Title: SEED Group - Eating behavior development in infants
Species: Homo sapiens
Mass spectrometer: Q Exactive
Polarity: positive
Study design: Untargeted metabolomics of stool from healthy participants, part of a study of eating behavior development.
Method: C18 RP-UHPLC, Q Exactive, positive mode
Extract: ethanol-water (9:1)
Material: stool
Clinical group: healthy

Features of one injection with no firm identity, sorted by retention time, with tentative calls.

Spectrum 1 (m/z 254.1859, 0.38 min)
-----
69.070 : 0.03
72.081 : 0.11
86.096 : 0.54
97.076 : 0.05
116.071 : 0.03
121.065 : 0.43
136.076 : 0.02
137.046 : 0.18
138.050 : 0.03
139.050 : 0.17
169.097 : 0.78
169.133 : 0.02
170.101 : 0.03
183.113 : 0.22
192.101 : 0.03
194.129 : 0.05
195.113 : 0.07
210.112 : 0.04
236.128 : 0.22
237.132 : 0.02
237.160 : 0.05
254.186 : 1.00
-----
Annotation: Best ion formula, uncertain: C13H24N3O2+.
Assigned peaks: 69.070 C5H9+ loss of C8H15N3O2; 72.081 C4H10N+ loss of C9H14N2O2; 86.096 C5H12N+ loss of C8H12N2O2; 97.076 C5H9N2+ loss of C8H15NO2; 116.071 C5H10NO2+ loss of C8H14N2; 121.065 C8H9O+ loss of C5H15N3O; 139.050 C6H7N2O2+ loss of C7H17N; 169.097 C8H13N2O2+ loss of C5H11N; 183.113 C9H15N2O2+ loss of C4H9N; 194.129 C10H16N3O+ loss of C3H8O; 195.113 C10H15N2O2+ loss of C3H9N; 237.160 C13H21N2O2+ loss of NH3; 254.186 precursor

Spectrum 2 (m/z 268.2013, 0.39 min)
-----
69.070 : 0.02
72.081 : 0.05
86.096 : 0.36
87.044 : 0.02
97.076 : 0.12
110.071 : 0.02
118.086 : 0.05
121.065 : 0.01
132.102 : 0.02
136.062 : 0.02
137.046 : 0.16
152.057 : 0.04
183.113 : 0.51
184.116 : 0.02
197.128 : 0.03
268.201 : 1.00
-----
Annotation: Best ion formula, uncertain: C14H26N3O2+. A better scan would help confirm this.
Assigned peaks: 72.081 C4H10N+ loss of C10H16N2O2; 86.096 C5H12N+ loss of C9H14N2O2; 87.044 C4H7O2+ loss of C10H19N3; 97.076 C5H9N2+ loss of C9H17NO2; 110.071 C5H8N3+ loss of C9H18O2; 118.086 C5H12NO2+ loss of C9H14N2; 183.113 C9H15N2O2+ loss of C5H11N; 197.128 C10H17N2O2+ loss of C4H9N; 268.201 precursor

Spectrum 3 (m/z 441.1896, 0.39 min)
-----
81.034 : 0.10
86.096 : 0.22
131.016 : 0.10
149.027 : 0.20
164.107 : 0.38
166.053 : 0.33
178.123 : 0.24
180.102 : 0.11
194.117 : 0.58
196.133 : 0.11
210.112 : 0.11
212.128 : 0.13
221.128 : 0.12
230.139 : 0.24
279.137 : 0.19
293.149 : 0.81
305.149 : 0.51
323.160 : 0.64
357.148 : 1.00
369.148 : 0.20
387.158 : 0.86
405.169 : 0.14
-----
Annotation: Mass differences fit 2 H2O to 405.169, 3 H2O to 387.158, C6H10O5 to 279.137. By mass alone: 164.107 C10H14NO+, 86.096 C5H12N+, 81.034 C5H5O+. Formula candidates: C17H33N2O9S+ 0.16. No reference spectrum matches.

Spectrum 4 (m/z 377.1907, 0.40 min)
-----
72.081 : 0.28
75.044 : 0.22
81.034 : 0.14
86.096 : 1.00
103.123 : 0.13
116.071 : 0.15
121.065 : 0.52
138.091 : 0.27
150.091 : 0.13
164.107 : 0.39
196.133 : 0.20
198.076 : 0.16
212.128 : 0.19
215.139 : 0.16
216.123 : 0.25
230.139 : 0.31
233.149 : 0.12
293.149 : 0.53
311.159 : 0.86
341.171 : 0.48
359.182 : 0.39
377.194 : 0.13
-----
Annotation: Best ion formula, uncertain: C16H29N2O8+. A better scan would help confirm this.
Assigned peaks: 72.081 C4H10N+; 75.044 C3H7O2+; 81.034 C5H5O+; 86.096 C5H12N+; 103.123 C5H15N2+; 116.071 C5H10NO2+; 121.065 C8H9O+; 138.091 C8H12NO+; 150.091 C9H12NO+; 164.107 C10H14NO+; 196.133 C11H18NO2+ loss of C5H11NO6; 198.076 C9H12NO4+ loss of C7H17NO4; 212.128 C11H18NO3+ loss of C5H11NO5; 215.139 C10H19N2O3+ loss of C6H10O5; 216.123 C10H18NO4+ loss of C6H11NO4; 230.139 C11H20NO4+ loss of C5H9NO4; 233.149 C10H21N2O4+ loss of C6H8O4; 293.149 C15H21N2O4+ loss of CH8O4; 311.159 C15H23N2O5+ loss of CH6O3; 341.171 C16H25N2O6+ loss of 2 H2O; 359.182 C16H27N2O7+ loss of H2O; 377.194 precursor

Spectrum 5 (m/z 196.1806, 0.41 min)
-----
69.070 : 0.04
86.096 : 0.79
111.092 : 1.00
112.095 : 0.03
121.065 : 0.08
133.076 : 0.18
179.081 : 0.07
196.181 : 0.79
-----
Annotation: Best ion formula, uncertain: C11H22N3+.
Assigned peaks: 86.096 C5H12N+ loss of C6H10N2; 111.092 C6H11N2+ loss of C5H11N; 196.181 precursor
Candidates for C11H21N3 [M+H]+, with the chance of each: 0.23 di(piperidin-1-yl)methanimine, N=C(N1CCCCC1)N1CCCCC1; 0.77 none of these

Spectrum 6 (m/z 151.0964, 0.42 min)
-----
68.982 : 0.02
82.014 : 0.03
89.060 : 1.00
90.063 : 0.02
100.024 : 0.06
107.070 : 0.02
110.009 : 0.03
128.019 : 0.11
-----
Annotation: [M+H]+ of C6H14O4; best candidate, uncertain: Triethylene glycol, OCCOCCOCCO. Class: Organooxygen compounds.
Assigned peaks: 89.060 C4H9O2+ loss of C2H6O2
Candidates for C6H14O4 [M+H]+, with the chance of each: 0.59 Triethylene glycol, OCCOCCOCCO; 0.41 none of these

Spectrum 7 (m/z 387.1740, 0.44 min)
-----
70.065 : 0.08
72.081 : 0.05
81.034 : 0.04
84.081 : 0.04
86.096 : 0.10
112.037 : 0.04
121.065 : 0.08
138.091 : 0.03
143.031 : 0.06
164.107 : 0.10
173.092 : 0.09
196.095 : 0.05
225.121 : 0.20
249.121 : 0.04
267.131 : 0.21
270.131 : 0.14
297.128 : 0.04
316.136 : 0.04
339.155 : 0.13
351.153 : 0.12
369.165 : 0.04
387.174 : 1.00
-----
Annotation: Best ion formula, uncertain: C15H28N2NaO8+. Another ion of the same compound would help confirm this.
Assigned peaks: 70.065 C4H8N+; 72.081 C4H10N+; 81.034 C5H5O+; 84.081 C5H10N+; 86.096 C5H12N+; 112.037 C3H7NNaO2+; 121.065 C8H9O+; 138.091 C8H12NO+; 143.031 C4H8NaO4+; 164.107 C10H14NO+; 173.092 C7H13N2O3+; 196.095 C8H15NNaO3+ loss of C7H13NO5; 225.121 C9H18N2NaO3+ loss of C6H10O5; 249.121 C11H18N2NaO3+ loss of C4H10O5; 267.131 C11H20N2NaO4+ loss of C4H8O4; 270.131 C11H21NNaO5+ loss of C4H7NO3; 297.128 C10H21N2O8+ loss of C5H7Na; 316.136 C12H23NNaO7+ loss of C3H5NO; 369.165 C15H26N2NaO7+ loss of H2O; 387.174 precursor

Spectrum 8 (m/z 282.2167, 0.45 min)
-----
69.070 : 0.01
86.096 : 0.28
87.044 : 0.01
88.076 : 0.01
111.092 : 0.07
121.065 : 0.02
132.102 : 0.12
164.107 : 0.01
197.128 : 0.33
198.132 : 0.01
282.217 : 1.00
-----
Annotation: Likely formula C15H27N3O2 ([M+H]+, ion C15H28N3O2+).
Assigned peaks: 86.096 C5H12N+ loss of C10H16N2O2; 111.092 C6H11N2+ loss of C9H17NO2; 121.065 C8H9O+ loss of C7H19N3O; 132.102 C6H14NO2+ loss of C9H14N2; 197.128 C10H17N2O2+ loss of C5H11N; 282.217 precursor
Candidates for C15H27N3O2 [M+H]+, with the chance of each: 0.12 CC1NC(=O)NC1CCCCCC(=O)N1CCCCC1 (in silico); 0.88 none of these

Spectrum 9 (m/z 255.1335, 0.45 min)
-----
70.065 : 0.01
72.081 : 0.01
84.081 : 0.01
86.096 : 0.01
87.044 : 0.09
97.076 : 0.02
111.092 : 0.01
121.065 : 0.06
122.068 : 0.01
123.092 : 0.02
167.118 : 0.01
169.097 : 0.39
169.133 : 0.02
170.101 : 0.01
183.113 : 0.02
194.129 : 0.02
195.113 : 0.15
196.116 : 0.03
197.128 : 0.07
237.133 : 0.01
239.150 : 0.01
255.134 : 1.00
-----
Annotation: Likely formula C12H18N2O4 ([M+H]+, ion C12H19N2O4+). A better scan would help confirm this.
Assigned peaks: 87.044 C4H7O2+ loss of C8H12N2O2; 97.076 C5H9N2+ loss of C7H10O4; 121.065 C8H9O+ loss of C4H10N2O3; 123.092 C7H11N2+ loss of C5H8O4; 169.097 C8H13N2O2+ loss of C4H6O2; 169.133 C9H17N2O+ loss of C3H2O3; 183.113 C9H15N2O2+ loss of C3H4O2; 195.113 C10H15N2O2+ loss of C2H4O2; 197.128 C10H17N2O2+ loss of C2H2O2; 255.134 precursor

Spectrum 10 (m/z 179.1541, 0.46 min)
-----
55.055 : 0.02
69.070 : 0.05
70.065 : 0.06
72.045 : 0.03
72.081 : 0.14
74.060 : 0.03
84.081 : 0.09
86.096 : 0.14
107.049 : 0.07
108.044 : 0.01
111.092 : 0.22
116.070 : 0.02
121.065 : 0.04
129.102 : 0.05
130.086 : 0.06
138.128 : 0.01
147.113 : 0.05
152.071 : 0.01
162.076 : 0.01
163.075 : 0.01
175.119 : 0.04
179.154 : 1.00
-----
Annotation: Likely formula C11H18N2 ([M+H]+, ion C11H19N2+).
Assigned peaks: 55.055 C4H7+ loss of C7H12N2; 69.070 C5H9+ loss of C6H10N2; 70.065 C4H8N+ loss of C7H11N; 72.081 C4H10N+ loss of C7H9N; 84.081 C5H10N+ loss of C6H9N; 86.096 C5H12N+ loss of C6H7N; 111.092 C6H11N2+ loss of C5H8; 138.128 C9H16N+ loss of C2H3N; 179.154 precursor

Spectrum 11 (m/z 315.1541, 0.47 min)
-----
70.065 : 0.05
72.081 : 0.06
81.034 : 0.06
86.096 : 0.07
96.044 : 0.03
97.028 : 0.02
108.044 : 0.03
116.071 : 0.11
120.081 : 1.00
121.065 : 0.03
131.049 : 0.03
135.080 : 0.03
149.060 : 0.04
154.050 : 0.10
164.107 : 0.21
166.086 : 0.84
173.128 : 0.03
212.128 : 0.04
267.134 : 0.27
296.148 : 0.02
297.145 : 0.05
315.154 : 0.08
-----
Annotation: Formula candidates: C14H23N2O6+ 0.88. If right, neutral C14H22N2O6, [M+H]+. Assuming C14H23N2O6+: main product ions: 297.145 C14H21N2O5+, 267.134 C13H19N2O4+, 166.086 C9H12NO2+, 164.107 C10H14NO+, 154.050 C7H8NO3+, 149.060 C9H9O2+, 120.081 C8H10N+, 116.071 C5H10NO2+, 86.096 C5H12N+, 81.034 C5H5O+, 72.081 C4H10N+, 70.065 C4H8N+. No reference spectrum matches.

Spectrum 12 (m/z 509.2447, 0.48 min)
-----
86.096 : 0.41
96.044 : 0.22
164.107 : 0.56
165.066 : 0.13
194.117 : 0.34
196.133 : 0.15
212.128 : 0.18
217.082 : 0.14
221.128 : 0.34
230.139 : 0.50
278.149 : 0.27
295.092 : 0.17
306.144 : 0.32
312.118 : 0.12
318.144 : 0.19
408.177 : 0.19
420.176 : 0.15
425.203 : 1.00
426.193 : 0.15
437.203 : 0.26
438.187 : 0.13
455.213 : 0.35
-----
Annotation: Likely formula C20H36N4O11 ([M+H]+, ion C20H37N4O11+).
Assigned peaks: 86.096 C5H12N+; 96.044 C5H6NO+; 164.107 C10H14NO+; 165.066 C8H9N2O2+; 194.117 C11H16NO2+; 196.133 C11H18NO2+; 212.128 C11H18NO3+; 217.082 C8H13N2O5+; 221.128 C12H17N2O2+; 230.139 C11H20NO4+; 278.149 C14H20N3O3+; 408.177 C19H26N3O7+ loss of CH11NO4; 420.176 C20H26N3O7+ loss of H11NO4; 438.187 C20H28N3O8+ loss of H9NO3; 455.213 C20H31N4O8+ loss of 3 H2O
Candidates for C20H36N4O11 [M+H]+, with the chance of each: 0.11 CC(C)CC(NCC(=O)C(O)C(O)C(O)CO)C(=O)NC(CC(N)=O)C(=O)NC(C(=O)O)C(C)O (in silico); 0.89 none of these

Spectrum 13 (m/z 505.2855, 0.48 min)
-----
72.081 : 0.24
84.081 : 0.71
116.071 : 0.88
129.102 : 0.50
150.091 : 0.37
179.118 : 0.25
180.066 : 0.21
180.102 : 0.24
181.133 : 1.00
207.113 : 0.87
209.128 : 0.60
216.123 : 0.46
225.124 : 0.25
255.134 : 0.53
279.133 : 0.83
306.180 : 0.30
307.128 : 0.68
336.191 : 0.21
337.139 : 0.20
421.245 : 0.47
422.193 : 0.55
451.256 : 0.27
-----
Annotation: Best ion formula, uncertain: C22H41N4O9+.
Assigned peaks: 72.081 C4H10N+; 84.081 C5H10N+; 116.071 C5H10NO2+; 129.102 C6H13N2O+; 150.091 C9H12NO+; 179.118 C10H15N2O+; 180.066 C9H10NO3+; 180.102 C10H14NO2+; 181.133 C10H17N2O+; 207.113 C11H15N2O2+; 209.128 C11H17N2O2+; 216.123 C10H18NO4+; 225.124 C11H17N2O3+; 255.134 C12H19N2O4+; 421.245 C21H33N4O5+ loss of CH8O4; 451.256 C22H35N4O6+ loss of 3 H2O

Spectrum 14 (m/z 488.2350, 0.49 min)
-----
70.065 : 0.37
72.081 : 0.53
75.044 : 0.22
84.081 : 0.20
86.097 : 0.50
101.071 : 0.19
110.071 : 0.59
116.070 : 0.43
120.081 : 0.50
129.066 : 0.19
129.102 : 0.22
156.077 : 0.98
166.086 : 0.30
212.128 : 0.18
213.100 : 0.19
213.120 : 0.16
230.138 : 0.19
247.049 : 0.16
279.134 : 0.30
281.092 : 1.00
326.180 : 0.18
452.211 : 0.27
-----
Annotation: Best ion formula, uncertain: C20H34N5O9+.
Assigned peaks: 70.065 C4H8N+; 72.081 C4H10N+; 75.044 C3H7O2+; 84.081 C5H10N+; 86.097 C5H12N+; 101.071 C4H9N2O+; 110.071 C5H8N3+; 116.070 C5H10NO2+; 120.081 C8H10N+; 129.066 C5H9N2O2+; 129.102 C6H13N2O+; 156.077 C6H10N3O2+; 166.086 C9H12NO2+; 212.128 C11H18NO3+; 213.120 C5H17N4O5+; 230.138 C11H20NO4+; 279.134 C14H19N2O4+; 326.180 C13H28NO8+ loss of C7H6N4O
Candidates for C20H33N5O9 [M+H]+, with the chance of each: 0.47 Ac-SDKP, CC(=O)NC(CO)C(=O)NC(CC(=O)O)C(=O)NC(CCCCN)C(=O)N1CCCC1C(=O)O; 0.53 none of these

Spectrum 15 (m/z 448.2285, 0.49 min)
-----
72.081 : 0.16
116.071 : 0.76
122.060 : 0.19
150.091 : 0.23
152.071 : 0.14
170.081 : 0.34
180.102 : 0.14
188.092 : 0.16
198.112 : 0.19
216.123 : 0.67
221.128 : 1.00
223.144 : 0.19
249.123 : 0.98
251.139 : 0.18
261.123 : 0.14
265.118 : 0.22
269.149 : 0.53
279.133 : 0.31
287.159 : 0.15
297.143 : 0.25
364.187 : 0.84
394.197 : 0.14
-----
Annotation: Likely formula C19H33N3O9 ([M+H]+, ion C19H34N3O9+).
Assigned peaks: 72.081 C4H10N+; 116.071 C5H10NO2+; 122.060 C7H8NO+; 150.091 C9H12NO+; 152.071 C8H10NO2+; 170.081 C8H12NO3+; 180.102 C10H14NO2+; 188.092 C8H14NO4+; 198.112 C10H16NO3+; 216.123 C10H18NO4+; 221.128 C12H17N2O2+; 223.144 C12H19N2O2+; 251.139 C13H19N2O3+ loss of C6H15NO6; 269.149 C13H21N2O4+ loss of C6H13NO5; 287.159 C13H23N2O5+ loss of C6H11NO4; 297.143 C14H21N2O5+ loss of C5H13NO4; 364.187 C18H26N3O5+ loss of CH8O4; 394.197 C19H28N3O6+ loss of 3 H2O
Candidates for C19H33N3O9 [M+H]+, with the chance of each: 0.18 CC(NC(=O)C(NCC(=O)C(O)C(O)C(O)CO)C(C)C)C(=O)N1CCCC1C(=O)O (in silico); 0.82 none of these

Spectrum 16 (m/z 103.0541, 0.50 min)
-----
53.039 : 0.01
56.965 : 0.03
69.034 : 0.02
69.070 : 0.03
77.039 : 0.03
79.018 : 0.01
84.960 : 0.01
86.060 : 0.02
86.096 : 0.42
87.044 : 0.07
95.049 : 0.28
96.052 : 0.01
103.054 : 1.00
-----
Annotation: By mass alone: 77.039 C6H5+. No confident formula. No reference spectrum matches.

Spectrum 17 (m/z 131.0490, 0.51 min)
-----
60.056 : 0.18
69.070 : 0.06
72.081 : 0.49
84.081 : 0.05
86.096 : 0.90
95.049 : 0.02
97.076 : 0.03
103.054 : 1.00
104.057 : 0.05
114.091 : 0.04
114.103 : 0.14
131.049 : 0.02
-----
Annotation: Mass differences fit CO to 103.054. By mass alone: 103.054 C8H7+, 69.070 C5H9+. No confident formula. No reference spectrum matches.

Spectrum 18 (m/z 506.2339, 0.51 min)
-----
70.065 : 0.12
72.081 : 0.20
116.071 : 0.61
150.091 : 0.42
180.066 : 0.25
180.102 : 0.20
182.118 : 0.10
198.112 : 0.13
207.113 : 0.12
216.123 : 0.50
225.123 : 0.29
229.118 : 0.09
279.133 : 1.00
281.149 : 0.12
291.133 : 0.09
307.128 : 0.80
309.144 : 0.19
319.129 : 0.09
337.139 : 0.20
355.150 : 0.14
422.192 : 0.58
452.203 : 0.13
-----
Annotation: Best ion formula, uncertain: C21H36N3O11+. A better scan would help confirm this.
Assigned peaks: 70.065 C4H8N+; 72.081 C4H10N+; 116.071 C5H10NO2+; 150.091 C9H12NO+; 180.066 C9H10NO3+; 180.102 C10H14NO2+; 182.118 C10H16NO2+; 198.112 C10H16NO3+; 207.113 C11H15N2O2+; 216.123 C10H18NO4+; 225.123 C11H17N2O3+; 229.118 C10H17N2O4+; 279.133 C14H19N2O4+; 281.149 C14H21N2O4+; 309.144 C15H21N2O5+ loss of C6H15NO6; 355.150 C16H23N2O7+ loss of C5H13NO4; 422.192 C20H28N3O7+ loss of CH8O4; 452.203 C21H30N3O8+ loss of 3 H2O

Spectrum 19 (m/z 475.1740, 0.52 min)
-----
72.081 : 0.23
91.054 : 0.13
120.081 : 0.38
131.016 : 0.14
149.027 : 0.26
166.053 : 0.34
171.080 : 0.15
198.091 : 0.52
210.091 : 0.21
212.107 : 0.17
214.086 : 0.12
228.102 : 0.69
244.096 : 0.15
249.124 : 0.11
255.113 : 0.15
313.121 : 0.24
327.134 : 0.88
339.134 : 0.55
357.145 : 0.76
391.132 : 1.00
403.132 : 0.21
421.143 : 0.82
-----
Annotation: Likely metal adduct ion.

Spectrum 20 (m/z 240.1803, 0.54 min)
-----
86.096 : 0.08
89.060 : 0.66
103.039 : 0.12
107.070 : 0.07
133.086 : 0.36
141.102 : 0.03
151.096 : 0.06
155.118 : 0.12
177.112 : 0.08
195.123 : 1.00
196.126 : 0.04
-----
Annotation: Likely 3,6,9,12-Tetraoxatetradecan-1-ol, CCOCCOCCOCCOCCO (C10H22O5, [M+NH4]+). Class: Organooxygen compounds.
Assigned peaks: 89.060 C4H9O2+ loss of C6H17NO3; 103.039 C4H7O3+ loss of C6H19NO2; 107.070 C4H11O3+ (piece *OCCOCCO); 151.096 C6H15O4+ (piece *OCCOCCOCCO); 177.112 C8H17O4+ loss of C2H9NO; 195.123 C8H19O5+ loss of C2H7N
Candidates for C10H22O5 [M+NH4]+, with the chance of each: 0.72 3,6,9,12-Tetraoxatetradecan-1-ol, CCOCCOCCOCCOCCO; 0.28 none of these

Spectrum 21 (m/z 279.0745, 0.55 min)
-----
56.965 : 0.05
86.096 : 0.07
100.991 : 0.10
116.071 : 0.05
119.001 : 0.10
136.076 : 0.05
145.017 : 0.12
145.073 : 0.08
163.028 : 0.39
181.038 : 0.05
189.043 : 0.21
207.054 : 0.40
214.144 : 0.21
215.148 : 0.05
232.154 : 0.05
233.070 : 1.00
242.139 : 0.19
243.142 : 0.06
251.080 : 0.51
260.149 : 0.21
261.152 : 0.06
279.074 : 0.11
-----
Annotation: Mass differences fit CO to 251.080, CH2O2 to 233.070. By mass alone: 86.096 C5H12N+. No confident formula. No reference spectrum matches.

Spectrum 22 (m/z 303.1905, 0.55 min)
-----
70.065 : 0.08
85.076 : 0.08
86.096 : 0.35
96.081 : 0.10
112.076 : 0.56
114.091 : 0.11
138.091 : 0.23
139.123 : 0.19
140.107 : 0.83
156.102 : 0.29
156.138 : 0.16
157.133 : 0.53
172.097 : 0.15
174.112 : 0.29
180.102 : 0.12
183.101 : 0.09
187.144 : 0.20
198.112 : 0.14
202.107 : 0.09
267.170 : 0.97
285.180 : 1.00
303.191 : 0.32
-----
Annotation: Best ion formula, uncertain: C14H27N2O5+. A better scan would help confirm this.
Assigned peaks: 70.065 C4H8N+; 85.076 C4H9N2+; 86.096 C5H12N+; 96.081 C6H10N+; 112.076 C6H10NO+ loss of C8H17NO4; 114.091 C6H12NO+ loss of C8H15NO4; 138.091 C8H12NO+ loss of C6H15NO4; 139.123 C8H15N2+ loss of C6H12O5; 140.107 C8H14NO+ loss of C6H13NO4; 156.102 C8H14NO2+ loss of C6H13NO3; 156.138 C9H18NO+ loss of C5H9NO4; 157.133 C8H17N2O+ loss of C6H10O4; 172.097 C8H14NO3+ loss of C6H13NO2; 174.112 C8H16NO3+ loss of C6H11NO2; 183.101 C10H15O3+ loss of C4H12N2O2; 187.144 C9H19N2O2+ loss of C5H8O3; 198.112 C10H16NO3+ loss of C4H11NO2; 202.107 C9H16NO4+ loss of C5H11NO; 267.170 C14H23N2O3+ loss of 2 H2O; 285.180 C14H25N2O4+ loss of H2O; 303.191 precursor
